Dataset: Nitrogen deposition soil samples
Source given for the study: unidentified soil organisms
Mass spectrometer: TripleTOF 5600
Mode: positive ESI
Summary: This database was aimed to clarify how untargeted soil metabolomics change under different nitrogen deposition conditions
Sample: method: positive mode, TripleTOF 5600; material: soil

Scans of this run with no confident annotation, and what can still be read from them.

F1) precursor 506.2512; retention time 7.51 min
[(81.0363, 5), (85.0318, 4), (93.0693, 4), (103.0579, 6), (105.0712, 100) C8H9+, (111.0455, 7) C6H7O2+, (119.0522, 16), (121.0685, 5), (133.0673, 5), (141.0659, 7), (159.0797, 6) C11H11O+, (201.1665, 6), (249.1113, 32) C14H17O4+, (369.1636, 11), (453.3345, 9), (471.3357, 6), (489.2302, 53) C30H33O6+ loss of NH3]
Likely formula C30H32O6 ([M+NH4]+, ion C30H36NO6+).
Ranked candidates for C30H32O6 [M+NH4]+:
Cc1ccc(C2OCC(C3OC(c4ccc(C)cc4)OC4COC(c5ccc(C)cc5)OC43)O2)cc1, p=0.11
none of these, p=0.89

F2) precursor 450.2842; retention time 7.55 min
[(105.0681, 15), (107.0502, 30) C7H7O+, (109.1025, 11) C8H13+, (119.0908, 12), (133.0628, 100), (135.0809, 23) C9H11O+, (147.0807, 70) C10H11O+, (163.0754, 5) C10H11O2+, (165.0882, 35), (181.0843, 88) C10H13O3+, (320.2606, 26) C20H34NO2+ loss of C5H6O4]
Composition C25H40NO6+; not identified further. Class: Benzene and substituted derivatives.

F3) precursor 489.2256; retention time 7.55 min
[(77.0409, 5), (105.0699, 100) C8H9+, (121.0668, 20), (131.0853, 11) C10H11+, (165.0628, 8), (210.1160, 42), (471.3805, 7)]
Tentative composition C30H33O6+. Another ion of the same compound would help confirm this.

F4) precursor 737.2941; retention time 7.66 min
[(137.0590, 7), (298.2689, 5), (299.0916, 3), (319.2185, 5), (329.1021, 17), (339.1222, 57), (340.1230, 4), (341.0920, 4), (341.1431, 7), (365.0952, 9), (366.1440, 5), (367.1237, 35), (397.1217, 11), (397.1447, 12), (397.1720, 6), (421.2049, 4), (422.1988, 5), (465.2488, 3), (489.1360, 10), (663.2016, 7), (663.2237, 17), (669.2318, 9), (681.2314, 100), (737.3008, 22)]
Formula candidates: C39H49N2O8S2+ (100% of fragment height). Precursor loses C4H8 to 681.2314.

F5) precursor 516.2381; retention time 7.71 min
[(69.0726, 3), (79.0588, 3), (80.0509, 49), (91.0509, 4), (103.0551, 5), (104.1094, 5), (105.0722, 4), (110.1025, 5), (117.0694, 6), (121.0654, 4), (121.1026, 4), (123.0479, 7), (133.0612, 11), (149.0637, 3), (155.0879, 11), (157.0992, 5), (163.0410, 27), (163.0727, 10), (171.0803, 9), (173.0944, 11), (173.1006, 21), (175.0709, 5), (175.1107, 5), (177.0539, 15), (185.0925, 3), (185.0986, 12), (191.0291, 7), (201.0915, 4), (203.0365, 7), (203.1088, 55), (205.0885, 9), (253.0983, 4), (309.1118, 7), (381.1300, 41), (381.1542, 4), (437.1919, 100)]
Small ions: 103.0551 C8H7+, 80.0509 C5H6N+.

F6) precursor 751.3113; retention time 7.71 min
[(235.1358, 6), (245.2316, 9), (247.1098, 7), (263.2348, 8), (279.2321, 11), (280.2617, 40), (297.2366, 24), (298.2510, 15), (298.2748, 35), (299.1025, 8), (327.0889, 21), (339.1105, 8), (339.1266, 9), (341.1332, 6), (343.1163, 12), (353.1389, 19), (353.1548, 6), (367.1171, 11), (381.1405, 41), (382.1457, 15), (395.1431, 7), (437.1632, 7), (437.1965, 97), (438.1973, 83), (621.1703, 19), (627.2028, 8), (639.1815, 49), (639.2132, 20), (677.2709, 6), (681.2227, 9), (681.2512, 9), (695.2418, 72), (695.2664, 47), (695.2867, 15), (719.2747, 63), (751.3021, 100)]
No confident match or formula.

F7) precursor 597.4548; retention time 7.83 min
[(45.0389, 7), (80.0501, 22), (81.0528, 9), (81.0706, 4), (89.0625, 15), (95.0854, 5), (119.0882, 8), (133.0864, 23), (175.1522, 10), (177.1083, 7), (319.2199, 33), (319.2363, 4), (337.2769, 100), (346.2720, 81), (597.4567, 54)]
Composition C31H65O10+; not identified further. Another ion of the same compound would help confirm this.

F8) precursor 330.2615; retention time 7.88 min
[(77.0394, 11) C6H5+, (79.0536, 12) C6H7+, (91.0545, 34) C7H7+, (93.0725, 8), (98.9812, 12), (103.0561, 8), (105.0704, 72) C8H9+, (107.0488, 43) C7H7O+, (109.0651, 4), (115.0543, 14) C9H7+, (117.0717, 4), (119.0486, 4), (119.0873, 4), (121.0644, 36) C8H9O+, (129.0708, 8) C10H9+, (131.0489, 9) C9H7O+ loss of C9H29NO3, (131.0798, 5), (133.0645, 100) C9H9O+ loss of C9H27NO3, (135.0807, 4) C9H11O+ loss of C9H25NO3, (144.0564, 3), (145.0658, 19) C10H9O+ loss of C8H27NO3, (147.0817, 13) C10H11O+ loss of C8H25NO3, (154.0488, 4), (159.0807, 16) C11H11O+ loss of C7H25NO3, (159.1105, 5), (163.0752, 57) C10H11O2+ loss of C8H25NO2, (177.0887, 16), (189.0877, 29), (190.0719, 5), (194.0714, 4), (207.0909, 4), (235.0771, 8), (246.2269, 6)]
Tentative composition C18H36NO4+.

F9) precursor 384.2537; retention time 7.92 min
[(93.0696, 6) C7H9+, (105.0708, 12) C8H9+, (107.0856, 14) C8H11+, (109.1028, 19) C8H13+, (119.0791, 9), (126.0502, 5), (128.0686, 16), (135.0796, 7) C9H11O+, (140.0698, 100) C7H10NO2+, (145.1028, 6) C11H13+, (147.1227, 23), (152.0685, 12), (154.0499, 67) C7H8NO3+, (157.1009, 23) C12H13+, (170.0834, 10), (171.1132, 6), (175.1458, 7), (180.1067, 6), (182.1168, 28) C10H16NO2+, (197.1292, 11), (201.1194, 9), (209.1293, 7), (215.1723, 7), (217.1935, 7) C16H25+ loss of C8H9NO3, (218.1125, 7), (227.1766, 25), (229.1965, 15) C17H25+ loss of C7H9NO3, (231.2099, 10) C17H27+ loss of C7H7NO3, (239.1810, 33) C18H23+ loss of C6H11NO3, (244.0920, 8), (245.1948, 26), (278.1867, 11), (322.2465, 9), (356.2546, 20), (366.2491, 31), (384.2509, 74) C24H34NO3+ precursor]
Tentative composition C24H34NO3+.

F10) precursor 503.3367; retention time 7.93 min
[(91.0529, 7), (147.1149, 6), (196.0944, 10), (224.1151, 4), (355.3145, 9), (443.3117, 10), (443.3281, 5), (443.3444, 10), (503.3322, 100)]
Tentative composition C25H52KO7+. Another ion of the same compound would help confirm this.

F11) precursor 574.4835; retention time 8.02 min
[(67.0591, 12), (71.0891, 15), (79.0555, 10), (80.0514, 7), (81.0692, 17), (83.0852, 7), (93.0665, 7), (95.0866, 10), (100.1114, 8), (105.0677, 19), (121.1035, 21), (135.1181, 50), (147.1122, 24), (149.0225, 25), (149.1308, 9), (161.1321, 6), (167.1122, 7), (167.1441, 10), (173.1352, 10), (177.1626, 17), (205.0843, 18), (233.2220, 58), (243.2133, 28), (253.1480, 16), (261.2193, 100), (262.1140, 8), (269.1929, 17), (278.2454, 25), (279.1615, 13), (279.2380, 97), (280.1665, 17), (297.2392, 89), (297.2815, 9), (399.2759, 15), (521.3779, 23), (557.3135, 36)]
Tentative composition C36H64NO4+.

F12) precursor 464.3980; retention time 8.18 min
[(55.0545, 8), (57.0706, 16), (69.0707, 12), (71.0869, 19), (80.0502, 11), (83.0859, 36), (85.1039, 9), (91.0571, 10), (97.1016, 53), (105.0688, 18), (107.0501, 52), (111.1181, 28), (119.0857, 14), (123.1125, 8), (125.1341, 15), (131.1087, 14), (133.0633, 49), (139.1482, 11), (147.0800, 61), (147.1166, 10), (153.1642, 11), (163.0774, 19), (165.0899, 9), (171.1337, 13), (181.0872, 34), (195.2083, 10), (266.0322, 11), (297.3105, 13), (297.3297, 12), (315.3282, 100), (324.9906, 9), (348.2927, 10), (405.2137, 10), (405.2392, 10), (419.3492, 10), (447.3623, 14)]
Formula candidates: C25H54NO6+ (78% of fragment height). Small ions: 153.1642 C11H21+, 139.1482 C10H19+, 125.1341 C9H17+, 119.0857 C9H11+, 111.1181 C8H15+, 97.1016 C7H13+, 83.0859 C6H11+, 80.0502 C5H6N+, 71.0869 C5H11+, 69.0707 C5H9+, 57.0706 C4H9+, 55.0545 C4H7+.

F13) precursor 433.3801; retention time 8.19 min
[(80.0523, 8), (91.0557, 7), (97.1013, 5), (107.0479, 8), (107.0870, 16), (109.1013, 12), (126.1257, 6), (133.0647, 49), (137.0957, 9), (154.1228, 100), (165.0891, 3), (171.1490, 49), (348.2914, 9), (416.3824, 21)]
Formula candidates: C27H49N2O2+ (81% of fragment height). If right, neutral C27H48N2O2, [M+H]+. If C27H49N2O2+: fragments: 348.2914 C22H38NO2+, 171.1490 C9H19N2O+, 154.1228 C9H16NO+, 137.0957 C9H13O+, 133.0647 C9H9O+, 109.1013 C8H13+, 107.0870 C8H11+, 107.0479 C7H7O+, 97.1013 C7H13+, 91.0557 C7H7+.

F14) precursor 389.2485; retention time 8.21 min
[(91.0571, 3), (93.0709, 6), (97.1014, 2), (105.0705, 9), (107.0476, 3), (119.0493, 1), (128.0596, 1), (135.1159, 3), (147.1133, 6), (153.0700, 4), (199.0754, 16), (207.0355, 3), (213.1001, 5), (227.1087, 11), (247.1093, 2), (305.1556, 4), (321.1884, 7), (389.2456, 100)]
Formula candidates: C19H37N2O4S+ (100% of fragment height). Precursor loses C5H8 to 321.1884. Small ions: 105.0705 C8H9+, 97.1014 C7H13+, 93.0709 C7H9+.

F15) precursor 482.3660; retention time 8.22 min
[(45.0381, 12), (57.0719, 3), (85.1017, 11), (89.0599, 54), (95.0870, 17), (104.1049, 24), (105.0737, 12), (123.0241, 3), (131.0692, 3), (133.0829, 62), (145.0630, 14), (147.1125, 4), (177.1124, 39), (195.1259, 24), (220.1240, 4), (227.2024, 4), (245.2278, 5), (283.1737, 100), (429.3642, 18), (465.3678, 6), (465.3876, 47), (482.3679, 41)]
Small ions: 95.0870 C7H11+, 89.0599 C4H9O2+, 85.1017 C6H13+. Often a marker: 89.0599 (polyethylene glycol unit); isomers are possible.
